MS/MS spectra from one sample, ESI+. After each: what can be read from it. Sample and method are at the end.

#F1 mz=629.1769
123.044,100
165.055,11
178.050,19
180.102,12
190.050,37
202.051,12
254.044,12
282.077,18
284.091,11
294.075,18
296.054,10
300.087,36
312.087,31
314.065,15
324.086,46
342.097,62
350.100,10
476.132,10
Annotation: By mass alone: 123.044 C7H7O2+. Retention 210 s.

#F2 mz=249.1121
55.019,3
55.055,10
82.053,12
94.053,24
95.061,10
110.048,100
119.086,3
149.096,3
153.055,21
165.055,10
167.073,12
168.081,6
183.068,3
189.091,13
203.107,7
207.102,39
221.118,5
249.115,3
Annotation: Tentative composition C14H17O4+. Some main peaks are unassigned, so the spectrum may be mixed. Retention 194 s.

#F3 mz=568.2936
70.066,27 [C4H8N+]
109.102,17 [C8H13+]
121.065,18 [C8H9O+]
121.102,9 [C9H13+]
133.101,11 [C10H13+]
147.117,12 [C11H15+]
157.101,26 [C12H13+]
253.195,52 [C19H25+]
351.162,24
363.268,21 [C26H35O+]
392.295,34 [C27H38NO+]
410.305,100 [C27H40NO2+]
428.316,28 [C27H42NO3+]
461.238,17 [C26H37O5S+]
470.327,13 [C29H44NO4+]
490.261,9
508.273,88 [C27H42NO6S+]
568.294,55 [C29H46NO8S+ (precursor)]
Annotation: C29H46NO8S+; most likely C29H45NO8S as [M+H]+. No structure assigned. Likely class: Steroids and steroid derivatives. Estimated probability 0.83. Retention 206 s.

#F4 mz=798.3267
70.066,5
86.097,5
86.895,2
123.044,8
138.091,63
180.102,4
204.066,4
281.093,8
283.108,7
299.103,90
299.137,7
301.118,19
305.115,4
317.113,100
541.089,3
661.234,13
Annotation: By mass alone: 138.091 C8H12NO+, 123.044 C7H7O2+, 86.097 C5H12N+. Retention 196 s.

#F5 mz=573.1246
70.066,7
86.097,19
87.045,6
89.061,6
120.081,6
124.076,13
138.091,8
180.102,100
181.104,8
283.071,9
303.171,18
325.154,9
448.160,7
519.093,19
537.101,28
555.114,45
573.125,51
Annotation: Precursor loses H2O to 555.114, 3 H2O to 519.093. By mass alone: 124.076 C7H10NO+, 120.081 C8H10N+, 86.097 C5H12N+. Possible markers: 86.097 (leucine or isoleucine immonium). Retention 198 s.

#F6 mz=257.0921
67.042,7
81.071,6 [C6H9+]
82.053,16
85.029,7 [C4H5O2+]
94.053,37 [C5H6N2+•]
95.056,6
110.048,100 [C5H6N2O+•]
111.051,14
122.060,21 [C7H8NO+]
141.055,9 [C7H9O3+]
155.086,6 [C12H11+]
159.117,6
185.081,7
186.091,6 [C12H12NO+]
201.102,17 [C12H13N2O+]
227.070,9
229.097,31 [C13H13N2O2+]
257.091,33 [C14H13N2O3+ (precursor)]
Annotation: Tentative composition C14H13N2O3+. Estimated probability 0.86. Retention 211 s.

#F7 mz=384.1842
79.055,38 [C6H7+]
81.071,38 [C6H9+]
85.029,100 [C4H5O2+]
88.040,55 [C3H6NO2+]
91.055,44 [C7H7+]
93.070,44 [C7H9+]
95.086,29 [C7H11+]
105.070,56 [C8H9+]
117.070,37 [C9H9+]
119.086,38 [C9H11+]
124.076,37 [C7H10NO+]
131.086,49 [C10H11+]
133.101,30 [C10H13+]
143.086,30 [C11H11+]
145.101,31 [C11H13+]
157.101,27 [C12H13+]
159.117,29 [C12H15+]
180.103,26 [C10H14NO2+]
Annotation: Tentative composition C19H30NO5S+. Estimated probability 0.76. Retention 197 s.
Possible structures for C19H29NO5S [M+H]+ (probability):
  0.15 CC12CCC3C(C(O)C=C4CC(OS(N)(=O)=O)CCC43C)C1CCC2=O
  0.85 not listed

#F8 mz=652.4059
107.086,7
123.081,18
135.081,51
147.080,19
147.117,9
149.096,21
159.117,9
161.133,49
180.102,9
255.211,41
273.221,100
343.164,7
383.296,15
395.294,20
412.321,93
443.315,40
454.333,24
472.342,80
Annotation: Precursor loses C6H12O6 to 472.342. Ranked ion formulas (unconfirmed): C35H58NO10+ (score 0.80, explains 94%). Under C35H58NO10+: assigned ions: 472.342 C29H46NO4+, 454.333 C29H44NO3+, 412.321 C27H42NO2+, 395.294 C27H39O2+, 383.296 C26H39O2+, 273.221 C19H29O+, 255.211 C19H27+, 180.102 C10H14NO2+, 161.133 C12H17+, 159.117 C12H15+, 149.096 C10H13O+, 147.117 C11H15+, 147.080 C10H11O+, 135.081 C9H11O+, 123.081 C8H11O+, 107.086 C8H11+. Retention 199 s.

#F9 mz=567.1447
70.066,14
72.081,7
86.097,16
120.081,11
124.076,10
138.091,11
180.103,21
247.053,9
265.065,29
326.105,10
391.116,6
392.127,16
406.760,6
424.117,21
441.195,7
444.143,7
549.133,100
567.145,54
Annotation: By mass alone: 138.091 C8H12NO+, 124.076 C7H10NO+, 120.081 C8H10N+, 86.097 C5H12N+. Possible markers: 86.097 (leucine or isoleucine immonium). Retention 197 s.

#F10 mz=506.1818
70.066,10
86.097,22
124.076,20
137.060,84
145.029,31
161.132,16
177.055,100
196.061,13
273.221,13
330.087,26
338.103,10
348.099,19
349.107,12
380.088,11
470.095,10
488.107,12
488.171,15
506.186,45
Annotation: By mass alone: 124.076 C7H10NO+, 86.097 C5H12N+. Possible markers: 86.097 (leucine or isoleucine immonium). Ranked ion formulas (unconfirmed): C26H30ClN3NaO4+ (score 0.09, explains 77%). Retention 209 s.

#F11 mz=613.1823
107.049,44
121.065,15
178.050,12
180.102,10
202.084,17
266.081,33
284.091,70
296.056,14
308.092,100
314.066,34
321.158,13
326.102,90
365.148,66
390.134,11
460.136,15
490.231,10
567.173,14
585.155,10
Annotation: By mass alone: 121.065 C8H9O+, 107.049 C7H7O+. Retention 212 s.

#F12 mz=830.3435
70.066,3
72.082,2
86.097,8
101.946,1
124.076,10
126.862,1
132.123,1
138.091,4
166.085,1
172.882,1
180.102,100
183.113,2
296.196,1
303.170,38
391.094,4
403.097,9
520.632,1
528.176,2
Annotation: By mass alone: 124.076 C7H10NO+, 86.097 C5H12N+. Retention 198 s.

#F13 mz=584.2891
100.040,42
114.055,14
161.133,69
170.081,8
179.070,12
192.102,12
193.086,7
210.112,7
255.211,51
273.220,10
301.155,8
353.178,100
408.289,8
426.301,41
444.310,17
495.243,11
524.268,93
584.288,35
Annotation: Precursor loses C2H4O2 to 524.268. By mass alone: 170.081 C8H12NO3+, 161.133 C12H17+, 114.055 C5H8NO2+, 100.040 C4H6NO2+. Ranked ion formulas (unconfirmed): C29H46NO9S+ (score 0.38, explains 91%). Retention 208 s.

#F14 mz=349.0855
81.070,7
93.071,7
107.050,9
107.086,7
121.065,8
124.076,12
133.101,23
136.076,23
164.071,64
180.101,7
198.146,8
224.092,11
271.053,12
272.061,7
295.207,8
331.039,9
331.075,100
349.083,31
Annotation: Precursor loses H2O to 331.075. Ranked ion formulas (unconfirmed): C16H17N2O5S+ (score 0.56, explains 58%). If right, neutral C16H16N2O5S, [M+H]+. Under C16H17N2O5S+: main product ions: 331.075 C16H15N2O4S+, 224.092 C11H14NO4+, 164.071 C9H10NO2+, 136.076 C8H10NO+, 133.101 C10H13+, 124.076 C7H10NO+, 121.065 C8H9O+, 107.086 C8H11+, 107.050 C7H7O+, 93.071 C7H9+, 81.070 C6H9+. Retention 196 s.

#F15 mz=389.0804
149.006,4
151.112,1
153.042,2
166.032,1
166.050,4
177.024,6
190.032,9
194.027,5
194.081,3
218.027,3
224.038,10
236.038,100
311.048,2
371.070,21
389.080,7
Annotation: Precursor loses H2O to 371.070. Ranked ion formulas (unconfirmed): C18H17N2O6S+ (score 0.87, explains 100%). If right, neutral C18H16N2O6S, [M+H]+. Under C18H17N2O6S+: fragment formulas: 371.070 C18H15N2O5S+, 236.038 C11H10NO3S+, 224.038 C10H10NO3S+, 194.027 C9H8NO2S+, 190.032 C10H8NOS+. Retention 193 s.

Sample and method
Organism or sample type: Homo sapiens
Acquired on: Q Exactive
Time: visit T1
Treatment: anti-inflammatory diet
Clinical group: rheumatoid arthritis
Extract: methanol-water (1:1)
Material: feces
Method: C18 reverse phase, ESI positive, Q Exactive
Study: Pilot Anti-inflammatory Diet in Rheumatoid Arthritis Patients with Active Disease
Tags: rheumatoid arthritis, diet
